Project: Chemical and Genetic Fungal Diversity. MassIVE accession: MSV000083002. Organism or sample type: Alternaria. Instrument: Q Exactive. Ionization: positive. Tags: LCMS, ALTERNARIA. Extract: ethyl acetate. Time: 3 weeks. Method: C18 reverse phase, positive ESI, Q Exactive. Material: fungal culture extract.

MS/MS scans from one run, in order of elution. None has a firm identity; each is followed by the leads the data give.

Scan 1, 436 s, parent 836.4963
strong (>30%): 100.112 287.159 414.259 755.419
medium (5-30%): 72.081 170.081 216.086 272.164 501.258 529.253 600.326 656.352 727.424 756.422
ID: Small ions: 170.081 C8H12NO3+, 100.112 C6H14N+, 72.081 C4H10N+.

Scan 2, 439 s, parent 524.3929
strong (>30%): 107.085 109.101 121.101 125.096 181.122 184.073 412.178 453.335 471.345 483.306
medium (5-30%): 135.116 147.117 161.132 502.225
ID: Formula candidates: C30H54NO6+ 0.69. Under C30H54NO6+: main product ions: 471.345 C30H47O4+, 453.335 C30H45O3+, 181.122 C11H17O2+, 161.132 C12H17+, 147.117 C11H15+, 135.116 C10H15+, 125.096 C8H13O+, 109.101 C8H13+, 107.085 C8H11+.

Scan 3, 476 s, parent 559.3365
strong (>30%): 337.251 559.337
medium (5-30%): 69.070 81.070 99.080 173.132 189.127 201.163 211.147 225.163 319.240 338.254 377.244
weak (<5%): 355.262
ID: Formula candidates: C31H47N2O7+ 0.77. Under C31H47N2O7+: peaks explained: 377.244 C21H33N2O4+, 355.262 C24H35O2+, 337.251 C24H33O+, 225.163 C17H21+, 211.147 C16H19+, 201.163 C15H21+, 189.127 C13H17O+, 173.132 C13H17+, 99.080 C6H11O+, 81.070 C6H9+, 69.070 C5H9+.

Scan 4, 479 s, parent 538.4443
strong (>30%): 109.101 [C8H13+] 125.096 [C8H13O+] 127.111 [C8H15O+] 155.106 [C9H15O2+] 165.127 [C11H17O+] 183.137 [C11H19O2+] 439.355 [C30H47O2+] 457.366 [C30H49O3+] 475.376 [C30H51O4+]
medium (5-30%): 71.049 [C4H7O+] 107.085 [C8H11+] 135.117 [C10H15+] 147.116 [C11H15+] 201.163 [C15H21+]
ID: C32H60NO5+; most likely C32H56O5 as [M+NH4]+. No structure assigned. (p = 0.78)

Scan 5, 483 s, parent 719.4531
strong (>30%): 701.443 [C36H62N4NaO8+] 719.454 [C36H64N4NaO9+ precursor]
medium (5-30%): 95.085 [C7H11+] 308.294 [C20H38NO+] 400.292 [C22H39N3NaO2+] 446.297 [C23H41N3NaO4+] 486.365 [C27H49N3NaO3+] 515.318 533.328 [C26H46N4NaO6+] 577.515 578.519 615.371 [C31H52N4NaO7+] 633.380 [C31H54N4NaO8+] 702.446
ID: C36H64N4NaO9+; most likely C36H64N4O9 as [M+Na]+. No structure assigned. This ion alone may not settle the call. (p = 0.89)

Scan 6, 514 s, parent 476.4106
strong (>30%): 309.278 [C20H37O2+]
medium (5-30%): 69.070 [C5H9+] 81.070 [C6H9+] 95.085 [C7H11+] 107.085 [C8H11+] 109.101 [C8H13+] 135.117 [C10H15+] 310.281
weak (<5%): 83.085 [C6H11+] 121.101 127.111 137.096 [C9H13O+] 147.117 [C11H15+] 149.132
ID: C30H54NO3+; most likely C30H50O3 as [M+NH4]+. No structure assigned. (p = 0.90)

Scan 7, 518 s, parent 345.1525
strong (>30%): 71.085 [C5H11+] 81.033 [C5H5O+] 99.080 [C6H11O+] 109.028 [C6H5O2+] 127.039 [C6H7O3+]
medium (5-30%): 102.091 109.101 [C8H13+] 123.044 [C7H7O2+] 123.116 [C9H15+] 145.101 [C11H13+] 156.102 169.049 [C8H9O4+] 200.091 326.211
ID: Ion formula probably C16H25O8+. (p = 0.88)

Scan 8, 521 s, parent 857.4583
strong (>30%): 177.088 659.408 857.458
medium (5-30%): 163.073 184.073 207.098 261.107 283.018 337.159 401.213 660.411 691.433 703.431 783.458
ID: Mass differences fit C2H2O3 to 783.458.

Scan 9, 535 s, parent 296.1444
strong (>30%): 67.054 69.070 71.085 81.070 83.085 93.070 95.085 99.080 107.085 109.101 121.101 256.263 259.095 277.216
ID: Small ions: 109.101 C8H13+, 107.085 C8H11+, 99.080 C6H11O+, 95.085 C7H11+, 93.070 C7H9+, 83.085 C6H11+, 81.070 C6H9+, 71.085 C5H11+, 69.070 C5H9+, 67.054 C5H7+.

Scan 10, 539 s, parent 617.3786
strong (>30%): 81.070 [C6H9+] 240.086 463.353 [C30H48NaO2+] 573.389 [C36H54NaO4+] 617.378 [C37H54NaO6+ precursor]
medium (5-30%): 67.054 [C5H7+] 69.070 [C5H9+] 93.070 [C7H9+] 95.085 [C7H11+] 109.101 [C8H13+] 121.101 173.093 [C10H14NaO+] 241.156 [C15H22NaO+] 309.218 [C20H30NaO+]
ID: Ion formula probably C37H54NaO6+. This ion alone may not settle the call. (p = 0.64)

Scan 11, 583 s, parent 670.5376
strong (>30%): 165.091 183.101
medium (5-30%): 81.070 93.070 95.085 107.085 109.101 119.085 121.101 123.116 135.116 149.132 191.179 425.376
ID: Formula candidates: C42H72NO5+ 0.82. Top candidate: [M+NH4]+ of C42H68O5. Under C42H72NO5+: fragment formulas: 425.376 C30H49O+, 191.179 C14H23+, 183.101 C10H15O3+, 165.091 C10H13O2+, 149.132 C11H17+, 135.116 C10H15+, 123.116 C9H15+, 119.085 C9H11+, 109.101 C8H13+, 107.085 C8H11+, 95.085 C7H11+, 93.070 C7H9+, 81.070 C6H9+.

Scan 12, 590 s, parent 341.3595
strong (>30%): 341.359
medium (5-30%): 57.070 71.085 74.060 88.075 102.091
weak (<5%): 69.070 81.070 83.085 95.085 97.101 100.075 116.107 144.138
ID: Small ions: 116.107 C6H14NO+, 102.091 C5H12NO+, 100.075 C5H10NO+, 97.101 C7H13+, 95.085 C7H11+, 88.075 C4H10NO+, 83.085 C6H11+, 81.070 C6H9+, 74.060 C3H8NO+, 71.085 C5H11+, 69.070 C5H9+, 57.070 C4H9+.

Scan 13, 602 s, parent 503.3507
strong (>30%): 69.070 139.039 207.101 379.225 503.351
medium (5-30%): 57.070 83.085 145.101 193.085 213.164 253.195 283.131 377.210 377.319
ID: Formula candidates: C34H47O3+ 0.87. Under C34H47O3+: assigned ions: 379.225 C25H31O3+, 377.319 C28H41+, 377.210 C25H29O3+, 283.131 C18H19O3+, 253.195 C19H25+, 213.164 C16H21+, 207.101 C12H15O3+, 193.085 C11H13O3+, 145.101 C11H13+, 139.039 C7H7O3+, 83.085 C6H11+, 69.070 C5H9+, 57.070 C4H9+.

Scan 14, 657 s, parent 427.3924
strong (>30%): 69.070 [C5H9+] 81.070 [C6H9+] 95.085 [C7H11+] 107.085 [C8H11+] 109.101 [C8H13+] 121.101 123.116 [C9H15+] 135.117 [C10H15+] 149.132 [C11H17+] 161.132 [C12H17+] 214.107 349.252 367.262 381.391
ID: Ion formula probably C30H51O+. This ion alone may not settle the call. (p = 0.81)

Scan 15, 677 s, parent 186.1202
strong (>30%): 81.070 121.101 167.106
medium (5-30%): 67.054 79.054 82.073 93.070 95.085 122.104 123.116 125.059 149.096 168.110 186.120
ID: C10H17O3+; most likely C10H16O3 as [M+H]+. No structure assigned. The selected precursor is its M+1 isotope peak. (p = 0.88)
